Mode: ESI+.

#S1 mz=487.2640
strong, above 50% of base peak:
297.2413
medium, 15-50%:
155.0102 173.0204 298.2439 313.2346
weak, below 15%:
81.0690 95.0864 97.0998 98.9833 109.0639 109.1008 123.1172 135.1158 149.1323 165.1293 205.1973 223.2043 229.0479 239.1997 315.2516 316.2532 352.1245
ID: Low-mass fragments fit 97.0998 C7H13+, 95.0864 C7H11+. Tentative formulas, best first: C21H44O10P+ 0.09; C23H39N2O9+ 0.08. It comes off at 4.9 min.

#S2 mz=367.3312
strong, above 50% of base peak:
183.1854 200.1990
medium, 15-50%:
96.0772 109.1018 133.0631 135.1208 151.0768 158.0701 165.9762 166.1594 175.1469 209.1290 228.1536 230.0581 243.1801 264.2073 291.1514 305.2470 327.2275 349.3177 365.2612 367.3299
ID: Tentative formulas, best first: C22H43N2O2+ 0.79. If right, neutral C22H42N2O2, [M+H]+. If C22H43N2O2+: fragments: 349.3177 C22H41N2O+, 200.1990 C12H26NO+, 183.1854 C11H23N2+, 175.1469 C13H19+, 166.1594 C11H20N+, 151.0768 C9H11O2+, 133.0631 C9H9O+, 109.1018 C8H13+. It comes off at 10.0 min.

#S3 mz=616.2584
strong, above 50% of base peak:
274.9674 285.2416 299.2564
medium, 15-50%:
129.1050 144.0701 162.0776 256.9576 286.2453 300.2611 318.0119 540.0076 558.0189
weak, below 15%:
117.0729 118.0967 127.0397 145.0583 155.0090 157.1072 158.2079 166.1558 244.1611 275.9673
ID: Low-mass fragments fit 118.0967 C4H12N3O+. It comes off at 5.7 min.

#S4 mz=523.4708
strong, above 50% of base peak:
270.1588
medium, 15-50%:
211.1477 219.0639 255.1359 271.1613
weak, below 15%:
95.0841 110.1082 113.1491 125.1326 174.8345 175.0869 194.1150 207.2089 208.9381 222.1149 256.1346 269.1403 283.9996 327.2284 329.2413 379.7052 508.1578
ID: Low-mass fragments fit 125.1326 C9H17+. It comes off at 7.8 min.

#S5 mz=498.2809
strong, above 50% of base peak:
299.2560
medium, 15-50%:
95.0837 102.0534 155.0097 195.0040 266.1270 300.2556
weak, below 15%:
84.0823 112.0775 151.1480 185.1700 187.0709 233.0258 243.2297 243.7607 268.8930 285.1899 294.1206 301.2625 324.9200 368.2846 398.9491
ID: Low-mass fragments fit 112.0775 C6H10NO+, 102.0534 C4H8NO2+, 84.0823 C5H10N+. It comes off at 6.1 min.

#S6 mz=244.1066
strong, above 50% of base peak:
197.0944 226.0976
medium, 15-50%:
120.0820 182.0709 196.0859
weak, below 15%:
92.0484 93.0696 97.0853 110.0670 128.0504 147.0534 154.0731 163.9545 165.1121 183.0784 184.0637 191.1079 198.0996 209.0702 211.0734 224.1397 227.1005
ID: Tentative composition C13H14N3O2+. It comes off at 5.1 min.
Peaks: 226.0976 C13H12N3O+ (loss of H2O); 209.0702 C13H9N2O+ (loss of H2O + NH3); 196.0859 C12H10N3+ (loss of CH4O2); 182.0709 C11H8N3+ (loss of C2H6O2); 128.0504 C9H6N+; 120.0820 C8H10N+; 93.0696 C7H9+; 92.0484 C6H6N+

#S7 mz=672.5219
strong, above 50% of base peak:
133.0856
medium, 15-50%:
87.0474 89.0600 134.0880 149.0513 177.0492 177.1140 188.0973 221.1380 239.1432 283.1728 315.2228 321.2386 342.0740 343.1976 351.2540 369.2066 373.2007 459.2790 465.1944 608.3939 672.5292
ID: Tentative composition C34H74NO11+. This spectrum alone may not be enough to confirm it. It comes off at 8.0 min.

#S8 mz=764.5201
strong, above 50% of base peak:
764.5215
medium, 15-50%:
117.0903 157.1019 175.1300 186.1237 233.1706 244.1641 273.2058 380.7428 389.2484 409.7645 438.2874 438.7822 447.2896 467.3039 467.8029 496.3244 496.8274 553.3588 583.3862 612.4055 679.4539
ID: Tentative composition C41H76NNaO8P+. It comes off at 10.4 min.
Peaks: 764.5215 precursor; 273.2058 C15H29O4+; 186.1237 C11H17NNa+; 157.1019 C12H13+; 117.0903 C6H13O2+

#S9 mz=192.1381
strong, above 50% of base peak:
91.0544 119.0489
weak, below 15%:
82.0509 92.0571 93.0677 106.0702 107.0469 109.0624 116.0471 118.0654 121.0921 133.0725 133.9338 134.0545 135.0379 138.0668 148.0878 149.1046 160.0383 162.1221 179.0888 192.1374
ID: Ion formula C12H18NO+; adduct and structure open. A better scan would help confirm this. It comes off at 10.5 min.
Peaks: 192.1374 precursor; 119.0489 C8H7O+ (loss of C4H11N); 118.0654 C8H8N+ (loss of C4H10O); 91.0544 C7H7+

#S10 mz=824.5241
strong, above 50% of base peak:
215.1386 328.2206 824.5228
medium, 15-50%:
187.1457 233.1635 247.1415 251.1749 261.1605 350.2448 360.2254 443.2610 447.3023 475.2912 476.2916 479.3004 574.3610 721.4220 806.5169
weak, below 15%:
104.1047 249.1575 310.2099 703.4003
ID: Precursor loses H2O to 806.5169. It comes off at 5.5 min.

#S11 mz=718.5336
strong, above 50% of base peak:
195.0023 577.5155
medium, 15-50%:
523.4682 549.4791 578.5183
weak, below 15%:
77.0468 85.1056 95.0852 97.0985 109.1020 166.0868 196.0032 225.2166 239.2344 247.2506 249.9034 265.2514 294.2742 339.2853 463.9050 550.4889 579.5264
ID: Likely formula C39H76NO8P ([M+H]+, ion C39H77NO8P+). Class: Glycerophospholipids. It comes off at 7.8 min.
Peaks: 577.5155 C37H69O4+; 265.2514 C18H33O+; 239.2344 C16H31O+; 166.0868 C9H12NO2+; 109.1020 C8H13+; 95.0852 C7H11+

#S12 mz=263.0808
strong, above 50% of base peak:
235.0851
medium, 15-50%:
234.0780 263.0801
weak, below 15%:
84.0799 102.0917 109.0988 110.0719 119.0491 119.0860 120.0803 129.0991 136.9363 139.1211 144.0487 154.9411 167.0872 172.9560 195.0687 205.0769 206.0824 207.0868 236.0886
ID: Likely formula C16H10N2O2 ([M+H]+, ion C16H11N2O2+). A better scan would help confirm this. It comes off at 5.5 min.
Peaks: 263.0801 precursor; 235.0851 C15H11N2O+ (loss of CO); 205.0769 C14H9N2+ (loss of C2H2O2); 167.0872 C13H11+ (loss of C3N2O2); 119.0491 C8H7O+
Ranked candidates for C16H10N2O2 [M+H]+: 2,3-bis(furan-2-yl)quinoxaline, c1coc(-c2nc3ccccc3nc2-c2ccco2)c1 (0.27); 3,8-dihydroindolo[7,6-g]indole-1,6-dicarbaldehyde, O=Cc1c[nH]c2c1ccc1c2ccc2c(C=O)c[nH]c21 (0.05); 2-(furan-2-yl)-3-(furan-3-yl)quinoxaline, c1coc(-c2nc3ccccc3nc2-c2ccoc2)c1 (0.03); other (0.65)

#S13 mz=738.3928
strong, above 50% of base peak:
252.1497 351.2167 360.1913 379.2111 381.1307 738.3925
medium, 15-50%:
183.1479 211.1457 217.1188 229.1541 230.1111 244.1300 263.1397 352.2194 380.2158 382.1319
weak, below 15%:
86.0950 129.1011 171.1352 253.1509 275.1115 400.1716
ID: Low-mass fragments fit 86.0950 C5H12N+. It comes off at 4.8 min.

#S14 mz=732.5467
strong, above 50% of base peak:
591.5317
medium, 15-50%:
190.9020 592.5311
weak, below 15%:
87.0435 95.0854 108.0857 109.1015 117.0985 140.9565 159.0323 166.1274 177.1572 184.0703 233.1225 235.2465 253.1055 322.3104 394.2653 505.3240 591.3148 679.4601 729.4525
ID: Tentative composition C40H79NO8P+. It comes off at 10.1 min.
Peaks: 592.5311 C37H70NO4+; 591.5317 C38H71O4+; 505.3240 C26H50O7P+; 322.3104 C21H40NO+; 253.1055 C13H17O5+; 109.1015 C8H13+; 95.0854 C7H11+; 87.0435 C4H7O2+

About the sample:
Source given for the study: environmental samples
Mass spectrometer: maXis
Preparation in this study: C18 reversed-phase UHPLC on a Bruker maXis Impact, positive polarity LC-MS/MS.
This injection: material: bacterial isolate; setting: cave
Dataset: Cave Bacteria Metabolic Profiling
Keywords: Cave Bacteria
Accession: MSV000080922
